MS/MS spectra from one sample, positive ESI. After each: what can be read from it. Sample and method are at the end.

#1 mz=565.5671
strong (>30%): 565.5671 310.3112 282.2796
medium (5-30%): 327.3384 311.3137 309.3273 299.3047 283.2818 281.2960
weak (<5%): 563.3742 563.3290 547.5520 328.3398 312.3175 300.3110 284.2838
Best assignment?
[M+H]+ of C36H72N2O2; probably N-[2-(hexadecanoylamino)ethyl]octadecanamide, CCCCCCCCCCCCCCCCCC(=O)NCCNC(=O)CCCCCCCCCCCCCCC or a near isomer. Likely class: Fatty Acyls. Estimated probability 0.73. tR 541 s.
Ranked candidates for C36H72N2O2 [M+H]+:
  N-[2-(hexadecanoylamino)ethyl]octadecanamide, CCCCCCCCCCCCCCCCCC(=O)NCCNC(=O)CCCCCCCCCCCCCCC: 0.73
  not listed: 0.27
Peaks:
  m/z 565.5671 C36H73N2O2+ precursor
  m/z 327.3384 C20H43N2O+
  m/z 310.3112 C20H40NO+
  m/z 309.3273 C20H41N2+
  m/z 299.3047 C18H39N2O+
  m/z 282.2796 C18H36NO+
  m/z 281.2960 C18H37N2+

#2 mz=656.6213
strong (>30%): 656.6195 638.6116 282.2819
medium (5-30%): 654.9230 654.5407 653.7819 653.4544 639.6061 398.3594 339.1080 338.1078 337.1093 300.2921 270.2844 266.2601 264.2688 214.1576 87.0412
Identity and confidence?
Best ion formula, uncertain: C40H82NO5+. tR 542 s.

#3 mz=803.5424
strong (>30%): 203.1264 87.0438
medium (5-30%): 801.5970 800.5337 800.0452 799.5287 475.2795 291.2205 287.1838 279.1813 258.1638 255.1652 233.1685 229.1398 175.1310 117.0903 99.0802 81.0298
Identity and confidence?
Best ion formula, uncertain: C48H76NaO8+. A better scan would help confirm this. Estimated probability 0.75. tR 542 s.
Peaks:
  m/z 475.2795 C29H40NaO4+
  m/z 279.1813 C13H27O6+
  m/z 229.1398 C10H22NaO4+
  m/z 117.0903 C6H13O2+
  m/z 99.0802 C6H11O+
  m/z 87.0438 C4H7O2+

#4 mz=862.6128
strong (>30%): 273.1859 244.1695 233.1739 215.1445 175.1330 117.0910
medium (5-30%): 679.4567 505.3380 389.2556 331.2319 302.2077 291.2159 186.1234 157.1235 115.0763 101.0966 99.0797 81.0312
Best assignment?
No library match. Formula: undetermined. Small ions: 115.0763 C6H11O2+, 101.0966 C6H13O+. tR 545 s.

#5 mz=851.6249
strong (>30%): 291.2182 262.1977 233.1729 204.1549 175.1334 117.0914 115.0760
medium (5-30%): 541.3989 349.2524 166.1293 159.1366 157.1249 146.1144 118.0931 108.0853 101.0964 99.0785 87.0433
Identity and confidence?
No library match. Formula: undetermined. Small ions: 117.0914 C6H13O2+, 115.0760 C6H11O2+, 87.0433 C4H7O2+. tR 546 s.

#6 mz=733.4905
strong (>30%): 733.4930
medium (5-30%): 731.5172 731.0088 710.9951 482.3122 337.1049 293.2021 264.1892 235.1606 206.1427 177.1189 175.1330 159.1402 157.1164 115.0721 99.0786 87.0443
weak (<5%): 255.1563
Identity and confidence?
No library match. Formula: undetermined. Small ions: 87.0443 C4H7O2+. tR 547 s.

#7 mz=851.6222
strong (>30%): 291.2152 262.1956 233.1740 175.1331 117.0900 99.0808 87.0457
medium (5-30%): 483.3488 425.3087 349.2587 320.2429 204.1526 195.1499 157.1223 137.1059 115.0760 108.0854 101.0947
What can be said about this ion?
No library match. Formula: undetermined. Small ions: 115.0760 C6H11O2+, 99.0808 C6H11O+. tR 547 s.

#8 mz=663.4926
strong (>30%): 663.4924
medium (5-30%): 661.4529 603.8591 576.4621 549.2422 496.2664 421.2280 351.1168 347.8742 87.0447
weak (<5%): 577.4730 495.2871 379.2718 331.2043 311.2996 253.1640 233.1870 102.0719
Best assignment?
Best ion formula, uncertain: C36H68N2NaO7+. A better scan would help confirm this. tR 550 s.

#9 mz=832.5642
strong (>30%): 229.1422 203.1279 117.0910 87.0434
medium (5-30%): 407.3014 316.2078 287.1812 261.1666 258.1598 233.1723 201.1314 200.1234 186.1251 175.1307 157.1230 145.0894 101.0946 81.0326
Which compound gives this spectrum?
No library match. Formula: undetermined. Small ions: 157.1230 C9H17O2+, 87.0434 C4H7O2+. tR 551 s.

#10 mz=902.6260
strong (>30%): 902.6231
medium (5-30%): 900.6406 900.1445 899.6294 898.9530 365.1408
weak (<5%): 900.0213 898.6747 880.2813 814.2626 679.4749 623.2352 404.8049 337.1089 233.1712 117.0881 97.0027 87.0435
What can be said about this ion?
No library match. Formula: undetermined. Small ions: 87.0435 C4H7O2+. tR 553 s.

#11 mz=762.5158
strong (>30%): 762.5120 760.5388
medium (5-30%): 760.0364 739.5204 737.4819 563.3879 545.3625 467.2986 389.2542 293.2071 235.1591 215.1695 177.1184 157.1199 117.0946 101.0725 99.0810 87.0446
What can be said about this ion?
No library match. Formula: undetermined. Small ions: 99.0810 C6H11O+, 87.0446 C4H7O2+. tR 553 s.

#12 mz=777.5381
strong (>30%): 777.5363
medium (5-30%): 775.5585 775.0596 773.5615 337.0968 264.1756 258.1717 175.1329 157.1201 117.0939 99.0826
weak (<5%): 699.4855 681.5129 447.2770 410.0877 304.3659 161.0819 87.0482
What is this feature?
Best ion formula, uncertain: C40H78N2O10P+. tR 554 s.

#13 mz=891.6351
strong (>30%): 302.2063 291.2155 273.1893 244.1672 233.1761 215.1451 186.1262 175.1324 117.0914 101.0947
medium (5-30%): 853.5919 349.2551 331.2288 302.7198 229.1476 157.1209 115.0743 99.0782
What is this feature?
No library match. Formula: undetermined. Small ions: 117.0914 C6H13O2+. tR 555 s.

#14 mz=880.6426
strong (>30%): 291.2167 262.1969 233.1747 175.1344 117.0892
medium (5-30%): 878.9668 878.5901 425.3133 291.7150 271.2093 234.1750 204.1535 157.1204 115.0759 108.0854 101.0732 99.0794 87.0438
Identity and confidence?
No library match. Formula: undetermined. Small ions: 115.0759 C6H11O2+, 87.0438 C4H7O2+. tR 557 s.

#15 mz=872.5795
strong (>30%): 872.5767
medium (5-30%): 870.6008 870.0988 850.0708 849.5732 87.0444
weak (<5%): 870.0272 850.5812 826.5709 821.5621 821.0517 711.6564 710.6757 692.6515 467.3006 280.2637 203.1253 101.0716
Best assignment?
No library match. Formula: undetermined. Mass differences fit CH2O2 to 826.5709. Small ions: 101.0716 C4H9N2O+, 87.0444 C4H7O2+. tR 559 s.

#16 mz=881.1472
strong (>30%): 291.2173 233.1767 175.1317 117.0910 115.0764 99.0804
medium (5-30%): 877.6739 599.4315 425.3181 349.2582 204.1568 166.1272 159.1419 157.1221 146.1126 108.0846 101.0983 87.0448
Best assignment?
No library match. Formula: undetermined. Small ions: 115.0764 C6H11O2+, 87.0448 C4H7O2+. tR 559 s.

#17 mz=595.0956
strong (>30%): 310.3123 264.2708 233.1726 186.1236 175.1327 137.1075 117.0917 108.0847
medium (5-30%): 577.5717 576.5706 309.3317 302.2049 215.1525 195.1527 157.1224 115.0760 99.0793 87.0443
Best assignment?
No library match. Formula: undetermined. Small ions: 137.1075 C8H13N2+, 117.0917 C6H13O2+, 115.0760 C6H11O2+, 87.0443 C4H7O2+. tR 561 s.

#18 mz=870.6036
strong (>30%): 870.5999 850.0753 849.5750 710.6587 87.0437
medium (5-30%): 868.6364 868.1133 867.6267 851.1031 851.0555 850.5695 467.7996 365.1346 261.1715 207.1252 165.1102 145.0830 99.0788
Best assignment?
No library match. Formula: undetermined. Small ions: 87.0437 C4H7O2+. tR 561 s.

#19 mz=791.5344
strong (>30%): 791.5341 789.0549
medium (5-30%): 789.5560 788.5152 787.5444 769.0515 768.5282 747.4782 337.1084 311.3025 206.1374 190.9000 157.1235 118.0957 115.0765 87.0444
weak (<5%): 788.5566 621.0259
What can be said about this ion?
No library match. Formula: undetermined. Small ions: 115.0765 C6H11O2+, 87.0444 C4H7O2+. tR 565 s.

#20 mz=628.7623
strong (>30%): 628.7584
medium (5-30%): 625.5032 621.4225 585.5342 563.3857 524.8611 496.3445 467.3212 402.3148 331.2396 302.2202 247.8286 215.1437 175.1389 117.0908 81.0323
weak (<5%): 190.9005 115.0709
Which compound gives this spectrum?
Likely inorganic or metal-containing ion. A better scan would help confirm this. Estimated probability 0.76. tR 566 s.

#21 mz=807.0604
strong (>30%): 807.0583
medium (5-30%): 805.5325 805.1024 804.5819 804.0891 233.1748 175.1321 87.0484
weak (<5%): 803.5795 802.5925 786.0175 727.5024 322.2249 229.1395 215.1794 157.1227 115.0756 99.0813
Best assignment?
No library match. Formula: undetermined. Small ions: 157.1227 C9H17O2+, 99.0813 C6H11O+. tR 567 s.

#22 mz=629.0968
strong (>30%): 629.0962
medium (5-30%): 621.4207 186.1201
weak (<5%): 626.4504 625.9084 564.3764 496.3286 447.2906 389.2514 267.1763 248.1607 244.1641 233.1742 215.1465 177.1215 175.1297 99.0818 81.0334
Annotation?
Likely inorganic or metal-containing ion. A better scan would help confirm this. Estimated probability 0.54. tR 568 s.

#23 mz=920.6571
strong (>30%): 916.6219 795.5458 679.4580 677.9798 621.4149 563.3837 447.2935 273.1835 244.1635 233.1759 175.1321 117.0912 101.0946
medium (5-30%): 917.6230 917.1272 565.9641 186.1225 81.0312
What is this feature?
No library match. Formula: undetermined. tR 569 s.

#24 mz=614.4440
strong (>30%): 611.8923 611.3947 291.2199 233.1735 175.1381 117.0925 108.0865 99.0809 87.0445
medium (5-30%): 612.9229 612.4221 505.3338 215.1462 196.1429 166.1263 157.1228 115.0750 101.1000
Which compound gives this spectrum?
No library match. Formula: undetermined. Small ions: 157.1228 C9H17O2+, 99.0809 C6H11O+, 87.0445 C4H7O2+. tR 572 s.

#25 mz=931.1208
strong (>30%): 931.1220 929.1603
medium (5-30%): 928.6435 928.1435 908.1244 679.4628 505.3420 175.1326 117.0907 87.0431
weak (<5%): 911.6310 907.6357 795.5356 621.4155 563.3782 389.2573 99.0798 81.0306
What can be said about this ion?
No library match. Formula: undetermined. Small ions: 87.0431 C4H7O2+. tR 577 s.

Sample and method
Organism or sample type: Homo sapiens
Instrument: maXis
Material: feces
Project: Danone fermentation study
